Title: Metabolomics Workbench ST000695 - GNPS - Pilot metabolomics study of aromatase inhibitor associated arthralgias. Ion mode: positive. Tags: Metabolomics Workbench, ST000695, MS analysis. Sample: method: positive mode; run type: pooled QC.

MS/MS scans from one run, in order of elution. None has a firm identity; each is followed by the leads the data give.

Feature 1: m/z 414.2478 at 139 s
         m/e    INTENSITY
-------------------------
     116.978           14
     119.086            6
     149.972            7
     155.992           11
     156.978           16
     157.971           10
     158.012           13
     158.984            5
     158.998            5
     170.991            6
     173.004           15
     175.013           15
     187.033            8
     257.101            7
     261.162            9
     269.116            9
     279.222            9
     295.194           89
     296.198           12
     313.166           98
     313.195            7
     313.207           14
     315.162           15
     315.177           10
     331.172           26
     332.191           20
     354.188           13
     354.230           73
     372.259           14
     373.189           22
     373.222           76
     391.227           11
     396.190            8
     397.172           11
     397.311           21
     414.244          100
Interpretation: Mass differences fit C2H4O2 to 354.230. Low-mass fragments fit 119.086 C9H11+. No confident formula. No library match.

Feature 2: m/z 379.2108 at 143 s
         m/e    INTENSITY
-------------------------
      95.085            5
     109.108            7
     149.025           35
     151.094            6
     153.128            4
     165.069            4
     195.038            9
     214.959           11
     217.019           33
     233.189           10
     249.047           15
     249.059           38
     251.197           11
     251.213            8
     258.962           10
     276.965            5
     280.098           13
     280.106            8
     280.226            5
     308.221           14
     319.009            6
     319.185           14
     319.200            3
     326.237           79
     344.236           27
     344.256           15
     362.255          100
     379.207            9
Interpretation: Ion formula probably C21H31O6+. The call may need more than this one scan. Some main peaks are unassigned, so the spectrum may be mixed.

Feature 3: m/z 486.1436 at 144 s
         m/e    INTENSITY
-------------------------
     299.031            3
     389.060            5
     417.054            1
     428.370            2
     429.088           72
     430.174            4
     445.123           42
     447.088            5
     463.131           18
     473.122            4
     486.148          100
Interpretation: Likely siloxane background ion.

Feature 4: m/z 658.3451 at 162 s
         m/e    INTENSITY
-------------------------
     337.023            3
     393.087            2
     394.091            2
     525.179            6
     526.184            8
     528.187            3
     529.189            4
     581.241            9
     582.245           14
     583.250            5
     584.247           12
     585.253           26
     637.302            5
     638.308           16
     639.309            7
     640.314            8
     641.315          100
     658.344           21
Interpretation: Tentative formulas, best first: C32H52NO13+, score 0.19. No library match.

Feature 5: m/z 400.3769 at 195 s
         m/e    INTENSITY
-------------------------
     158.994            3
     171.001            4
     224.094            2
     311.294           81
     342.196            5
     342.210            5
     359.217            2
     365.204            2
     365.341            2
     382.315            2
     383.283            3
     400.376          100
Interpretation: Tentative formulas, best first: C24H50NO3+, score 0.42. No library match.

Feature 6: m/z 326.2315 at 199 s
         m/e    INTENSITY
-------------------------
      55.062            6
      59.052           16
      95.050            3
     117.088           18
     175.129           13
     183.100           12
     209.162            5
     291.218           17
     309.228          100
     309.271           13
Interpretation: Ion formula probably C18H32NO4+. The call may need more than this one scan.

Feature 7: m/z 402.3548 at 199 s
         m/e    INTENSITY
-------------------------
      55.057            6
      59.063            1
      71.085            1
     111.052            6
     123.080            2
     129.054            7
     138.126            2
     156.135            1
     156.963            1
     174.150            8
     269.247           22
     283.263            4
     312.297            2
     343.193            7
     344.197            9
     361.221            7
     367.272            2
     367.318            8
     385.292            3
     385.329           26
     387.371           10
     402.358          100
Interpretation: Mass differences fit NH3 to 385.329, H2O + NH3 to 367.318. Low-mass fragments fit 174.150 C9H20NO2+. No confident formula. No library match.

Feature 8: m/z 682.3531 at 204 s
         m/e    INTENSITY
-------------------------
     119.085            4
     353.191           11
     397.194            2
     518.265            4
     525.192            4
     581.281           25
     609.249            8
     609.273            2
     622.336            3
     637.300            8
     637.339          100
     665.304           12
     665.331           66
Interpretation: Mass differences fit NH3 to 665.331. Tentative formulas, best first: C33H52N3O12+, score 0.41. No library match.

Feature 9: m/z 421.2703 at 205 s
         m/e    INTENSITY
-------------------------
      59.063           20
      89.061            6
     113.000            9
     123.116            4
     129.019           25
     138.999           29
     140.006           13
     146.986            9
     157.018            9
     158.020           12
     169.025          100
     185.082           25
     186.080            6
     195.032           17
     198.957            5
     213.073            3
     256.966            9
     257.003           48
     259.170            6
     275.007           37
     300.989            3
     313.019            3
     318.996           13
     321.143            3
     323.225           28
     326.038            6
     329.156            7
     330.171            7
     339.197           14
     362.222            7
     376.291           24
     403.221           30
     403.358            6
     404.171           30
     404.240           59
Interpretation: Low-mass fragments fit 129.019 C5H5O4+, 89.061 C4H9O2+. No confident formula. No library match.

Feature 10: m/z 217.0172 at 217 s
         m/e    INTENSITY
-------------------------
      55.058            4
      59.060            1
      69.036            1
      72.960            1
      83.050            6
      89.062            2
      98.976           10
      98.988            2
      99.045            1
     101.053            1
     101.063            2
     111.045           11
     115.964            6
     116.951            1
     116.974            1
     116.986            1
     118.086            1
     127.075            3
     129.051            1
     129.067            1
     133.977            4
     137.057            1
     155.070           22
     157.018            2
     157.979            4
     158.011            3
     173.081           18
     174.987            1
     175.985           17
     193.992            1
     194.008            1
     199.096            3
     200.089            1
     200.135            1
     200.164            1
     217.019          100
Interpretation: Low-mass fragments fit 111.045 C6H7O2+, 83.050 C5H7O+. No confident formula. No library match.

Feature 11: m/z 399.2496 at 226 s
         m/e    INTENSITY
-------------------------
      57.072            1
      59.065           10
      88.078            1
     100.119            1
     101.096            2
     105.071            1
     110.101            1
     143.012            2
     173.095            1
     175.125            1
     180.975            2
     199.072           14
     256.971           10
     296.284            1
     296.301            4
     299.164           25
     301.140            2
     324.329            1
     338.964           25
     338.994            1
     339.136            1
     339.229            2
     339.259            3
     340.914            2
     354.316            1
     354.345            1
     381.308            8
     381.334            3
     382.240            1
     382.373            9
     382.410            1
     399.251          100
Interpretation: Likely Tri(butoxyethyl)phosphate, CCCCOCCOP(=O)(OCCOCCCC)OCCOCCCC (C18H39O7P, [M+H]+).

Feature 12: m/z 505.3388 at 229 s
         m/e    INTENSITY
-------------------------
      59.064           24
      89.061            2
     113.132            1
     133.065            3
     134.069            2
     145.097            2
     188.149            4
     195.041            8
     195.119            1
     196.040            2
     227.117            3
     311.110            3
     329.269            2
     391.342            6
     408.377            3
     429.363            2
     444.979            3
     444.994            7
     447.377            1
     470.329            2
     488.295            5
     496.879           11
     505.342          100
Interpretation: Low-mass fragments fit 145.097 C6H13N2O2+, 113.132 C8H17+. No confident formula. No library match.

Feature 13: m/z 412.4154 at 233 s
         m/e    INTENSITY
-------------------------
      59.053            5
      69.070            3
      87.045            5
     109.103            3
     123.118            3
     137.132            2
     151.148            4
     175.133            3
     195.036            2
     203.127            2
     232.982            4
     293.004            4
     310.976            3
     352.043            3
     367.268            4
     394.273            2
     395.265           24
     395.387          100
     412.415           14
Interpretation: Ion formula probably C26H54NO2+.
Assigned peaks: 395.387 C26H51O2+ (NH3 lost); 412.415 C26H54NO2+ (precursor)

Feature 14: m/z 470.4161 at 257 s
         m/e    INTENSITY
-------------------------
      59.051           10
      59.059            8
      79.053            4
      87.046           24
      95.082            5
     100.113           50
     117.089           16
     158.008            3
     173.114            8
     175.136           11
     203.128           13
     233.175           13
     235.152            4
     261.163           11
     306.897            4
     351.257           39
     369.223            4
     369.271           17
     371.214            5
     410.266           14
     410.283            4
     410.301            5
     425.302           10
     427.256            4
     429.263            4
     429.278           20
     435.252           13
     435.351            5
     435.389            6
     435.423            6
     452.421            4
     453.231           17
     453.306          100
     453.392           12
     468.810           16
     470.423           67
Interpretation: Mass differences fit NH3 to 453.392. Low-mass fragments fit 100.113 C6H14N+, 59.059 C2H7N2+. No confident formula. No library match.

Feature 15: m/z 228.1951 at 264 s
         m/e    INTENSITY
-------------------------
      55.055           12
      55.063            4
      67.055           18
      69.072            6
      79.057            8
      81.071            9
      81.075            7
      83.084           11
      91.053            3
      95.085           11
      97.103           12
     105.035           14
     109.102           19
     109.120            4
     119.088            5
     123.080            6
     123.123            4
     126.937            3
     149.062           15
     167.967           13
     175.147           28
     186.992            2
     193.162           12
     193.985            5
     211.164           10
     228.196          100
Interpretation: Composition C13H26NO2+; not identified further.

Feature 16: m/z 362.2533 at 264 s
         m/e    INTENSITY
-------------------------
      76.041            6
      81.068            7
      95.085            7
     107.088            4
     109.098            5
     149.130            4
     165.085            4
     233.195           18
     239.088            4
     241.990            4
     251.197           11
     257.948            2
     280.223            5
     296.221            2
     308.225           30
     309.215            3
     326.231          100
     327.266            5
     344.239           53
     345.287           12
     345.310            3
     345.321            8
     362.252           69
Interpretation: Composition C18H36NO6+; not identified further. A better scan would help confirm this.
